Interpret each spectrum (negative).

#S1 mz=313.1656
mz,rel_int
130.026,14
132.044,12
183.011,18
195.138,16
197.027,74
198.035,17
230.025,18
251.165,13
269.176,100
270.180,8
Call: C16H25O6-; most likely C16H26O6 as [M-H]-. No structure assigned. CE 27.5.

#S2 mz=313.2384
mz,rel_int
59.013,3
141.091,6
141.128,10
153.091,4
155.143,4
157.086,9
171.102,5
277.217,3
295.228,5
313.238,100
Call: The ion is C18H33O4-. CE 27.5.

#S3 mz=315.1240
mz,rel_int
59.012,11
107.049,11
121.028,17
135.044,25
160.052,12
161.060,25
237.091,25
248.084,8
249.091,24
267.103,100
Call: The ion is C18H19O5-. CE 27.5.

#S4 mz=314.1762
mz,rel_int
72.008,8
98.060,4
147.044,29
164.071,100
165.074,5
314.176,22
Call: C19H24NO3-; most likely C19H25NO3 as [M-H]-. No structure assigned. CE 27.5.

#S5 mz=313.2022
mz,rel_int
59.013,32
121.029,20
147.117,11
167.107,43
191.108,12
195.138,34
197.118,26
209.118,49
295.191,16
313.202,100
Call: C17H29O5-; most likely C17H30O5 as [M-H]-. No structure assigned. CE 27.5.

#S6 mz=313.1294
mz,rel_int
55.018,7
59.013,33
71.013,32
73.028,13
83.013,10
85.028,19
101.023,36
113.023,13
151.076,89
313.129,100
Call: The ion is C15H21O7-. CE 27.5.

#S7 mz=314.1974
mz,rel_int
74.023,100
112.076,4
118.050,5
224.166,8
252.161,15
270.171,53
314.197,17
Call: The ion is C16H28NO5-. CE 27.5.

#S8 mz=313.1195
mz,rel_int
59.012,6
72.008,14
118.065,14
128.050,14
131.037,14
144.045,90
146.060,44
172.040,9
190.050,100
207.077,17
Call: Best ion formula, uncertain: C17H17N2O4-. CE 27.5.

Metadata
Source given for the study: Cucurbita moschata
Mass spectrometer: Q Exactive
Dataset: Reference metabolome of Cucurbita moschata, several tissues, redundant spectra removed
